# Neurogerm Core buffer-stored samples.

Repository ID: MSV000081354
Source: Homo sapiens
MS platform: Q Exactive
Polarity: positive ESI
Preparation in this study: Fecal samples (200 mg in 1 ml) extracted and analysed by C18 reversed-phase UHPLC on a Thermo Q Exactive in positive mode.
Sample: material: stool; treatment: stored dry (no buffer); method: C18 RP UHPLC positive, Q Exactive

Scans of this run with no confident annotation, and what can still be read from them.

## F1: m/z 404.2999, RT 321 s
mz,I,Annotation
67.0546,49,C5H7+
81.0337,100,C5H5O+
81.0700,69,C6H9+
83.0857,48,C6H11+
95.0491,37,C6H7O+
114.0915,58,
175.1116,37,C12H15O+
193.1225,78,C12H17O2+
317.2480,54,
404.2990,36,C21H42NO6+ (precursor)
Assignment: Tentative composition C21H42NO6+. This scan alone may not settle the call.

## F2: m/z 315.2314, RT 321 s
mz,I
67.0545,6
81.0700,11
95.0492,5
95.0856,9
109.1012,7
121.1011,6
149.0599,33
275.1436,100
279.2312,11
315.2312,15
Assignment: Tentative composition C21H31O2+. Much of the strong signal is not assigned to this ion.

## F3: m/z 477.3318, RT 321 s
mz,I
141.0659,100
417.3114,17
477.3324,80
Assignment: Mass differences fit C2H4O2 to 417.3114. Formula candidates: C27H45N2O5+ (89% of fragment height). Under C27H45N2O5+: main product ions: 417.3114 C25H41N2O3+, 141.0659 C6H9N2O2+. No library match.

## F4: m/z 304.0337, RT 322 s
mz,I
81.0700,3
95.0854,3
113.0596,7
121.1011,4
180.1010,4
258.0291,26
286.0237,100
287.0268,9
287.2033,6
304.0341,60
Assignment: Mass differences fit H2O to 286.0237, CH2O2 to 258.0291. Fragments with one fitting formula: 113.0596 C6H9O2+. Formula candidates: C7H16NO8P2+ (68% of fragment height). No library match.

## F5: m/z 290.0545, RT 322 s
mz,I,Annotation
186.0915,8,C12H12NO+
206.0368,56,C11H9ClNO+
220.0527,46,C12H11ClNO+
221.0600,26,C12H12ClNO+•
226.0846,14,C12H11F3N+
248.0082,100,C10H6ClF3NO+
254.0782,8,C13H11F3NO+
255.0860,15,C13H12F3NO+•
270.0496,19,C13H11ClF2NO+
290.0556,90,C13H12ClF3NO+ (precursor)
Assignment: Ion C13H12ClF3NO+, likely [M+H]+ of C13H11ClF3NO; structure open.

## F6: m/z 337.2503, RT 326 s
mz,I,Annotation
60.0448,42,
81.0700,21,C6H9+
83.0493,39,C5H7O+
95.0855,22,C7H11+
121.1011,16,C9H13+
209.1324,15,C16H17+
278.2474,17,
309.2570,17,C23H33+
319.2418,33,C24H31+
337.2514,100,C24H33O+ (precursor)
Assignment: Tentative composition C24H33O+. This scan alone may not settle the call.

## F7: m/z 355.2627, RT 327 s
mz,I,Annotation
81.0700,24,C6H9+
83.0493,15,C5H7O+
93.0700,15,C7H9+
95.0854,31,C7H11+
109.1016,23,C8H13+
145.1010,34,C11H13+
149.1329,17,C11H17+
238.2527,100,
309.2575,65,C23H33+
336.2904,18,
Assignment: Tentative composition C24H35O2+.

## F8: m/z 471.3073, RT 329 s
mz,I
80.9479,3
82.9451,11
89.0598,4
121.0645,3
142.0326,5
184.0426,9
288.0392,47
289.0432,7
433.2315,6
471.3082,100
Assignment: The ion is C27H44NaO5+. This ion alone may not settle the call.

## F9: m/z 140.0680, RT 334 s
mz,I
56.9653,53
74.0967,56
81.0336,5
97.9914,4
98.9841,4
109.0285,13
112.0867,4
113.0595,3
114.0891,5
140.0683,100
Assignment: Tentative composition C5H11NNaO2+. This spectrum alone may not be enough to confirm it.

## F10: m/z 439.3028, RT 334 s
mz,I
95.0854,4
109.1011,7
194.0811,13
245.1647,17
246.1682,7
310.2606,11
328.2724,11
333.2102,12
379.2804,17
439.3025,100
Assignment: Mass differences fit C5H7NO3 to 310.2606. Fragments with one fitting formula: 109.1011 C8H13+, 95.0854 C7H11+. No confident formula. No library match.

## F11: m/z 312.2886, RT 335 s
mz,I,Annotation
60.0448,28,C2H6NO+
67.0545,7,C5H7+
81.0700,17,C6H9+
83.0493,27,C5H7O+
95.0855,15,C7H11+
100.0757,10,C5H10NO+
109.1012,9,C8H13+
212.2380,13,C14H30N+
254.2477,42,C16H32NO+
312.2891,100,C19H38NO2+ (precursor)
Assignment: Tentative composition C19H38NO2+.

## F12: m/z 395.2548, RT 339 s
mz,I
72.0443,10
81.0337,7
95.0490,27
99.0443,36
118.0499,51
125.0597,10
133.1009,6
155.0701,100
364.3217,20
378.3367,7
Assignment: Fragments with one fitting formula: 133.1009 C10H13+, 125.0597 C7H9O2+, 118.0499 C4H8NO3+, 99.0443 C5H7O2+, 81.0337 C5H5O+, 72.0443 C3H6NO+. No confident formula. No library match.

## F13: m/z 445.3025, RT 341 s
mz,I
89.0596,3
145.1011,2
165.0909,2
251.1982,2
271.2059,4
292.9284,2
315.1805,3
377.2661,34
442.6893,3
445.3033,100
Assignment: Fragments with one fitting formula: 145.1011 C11H13+, 89.0596 C4H9O2+. No confident formula. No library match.

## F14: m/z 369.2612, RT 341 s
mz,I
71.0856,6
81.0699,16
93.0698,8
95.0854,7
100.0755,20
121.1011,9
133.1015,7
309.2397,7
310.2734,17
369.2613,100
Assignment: Mass differences fit C2H4O2 to 309.2397. Fragments with one fitting formula: 133.1015 C10H13+, 121.1011 C9H13+, 95.0854 C7H11+, 93.0698 C7H9+, 81.0699 C6H9+, 71.0856 C5H11+. No confident formula. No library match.

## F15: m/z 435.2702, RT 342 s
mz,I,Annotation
60.0561,10,
81.0700,14,C6H9+
135.1168,9,C10H15+
161.1324,10,C12H17+
333.2407,11,C19H34NaO3+
357.2791,32,
358.2832,18,
361.2736,13,C23H37O3+
399.3263,11,
435.2720,100,C23H40NaO6+ (precursor)
Assignment: Ion C23H40NaO6+, likely [M+Na]+ of C23H40O6; structure open. This scan alone may not settle the call.
